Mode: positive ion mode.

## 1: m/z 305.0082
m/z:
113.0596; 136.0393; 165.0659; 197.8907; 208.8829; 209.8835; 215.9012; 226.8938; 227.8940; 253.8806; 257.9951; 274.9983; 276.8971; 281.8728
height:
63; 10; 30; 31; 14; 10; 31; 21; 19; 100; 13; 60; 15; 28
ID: Reads as inorganic or metal-containing ion. (p = 0.80). Observed at 13 s.

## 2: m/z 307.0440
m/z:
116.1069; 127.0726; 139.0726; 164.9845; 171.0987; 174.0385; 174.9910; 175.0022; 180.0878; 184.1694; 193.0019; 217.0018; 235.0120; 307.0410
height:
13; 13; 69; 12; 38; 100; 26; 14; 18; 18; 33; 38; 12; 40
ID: Losses from the precursor: C5H8O4 to 175.0022. Observed at 19 s.

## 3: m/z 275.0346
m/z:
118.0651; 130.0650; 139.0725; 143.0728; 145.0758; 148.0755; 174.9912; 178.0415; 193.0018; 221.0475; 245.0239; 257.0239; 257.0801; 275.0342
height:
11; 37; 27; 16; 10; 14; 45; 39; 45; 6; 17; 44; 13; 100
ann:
C8H8N+; C9H8N+; -; C10H9N+•; C9H9N2+; C9H10NO+; -; C10H9ClN+ (loss of CH4ClNO2); -; C11H10ClN2O+ (loss of H3ClO); C10H11Cl2N2O+ (loss of CH2O); C11H11Cl2N2O+ (loss of H2O); -; C11H13Cl2N2O2+ (precursor)
ID: Best ion formula, uncertain: C11H13Cl2N2O2+. (p = 0.82). Observed at 23 s.
Structure candidates for C11H14Cl2N2O3 [M+H-H2O]+, most likely first: Alpha-n-dichloroacetyl-p-aminophenylserinol, Nc1ccc(C(O)C(CO)NC(=O)C(Cl)Cl)cc1 (0.30) | other (0.70)

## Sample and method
Organism: Alternaria
Mass spectrometer: Q Exactive
Sample: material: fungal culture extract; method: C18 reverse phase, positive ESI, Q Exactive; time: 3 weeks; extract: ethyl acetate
Data set: Chemical and Genetic Fungal Diversity
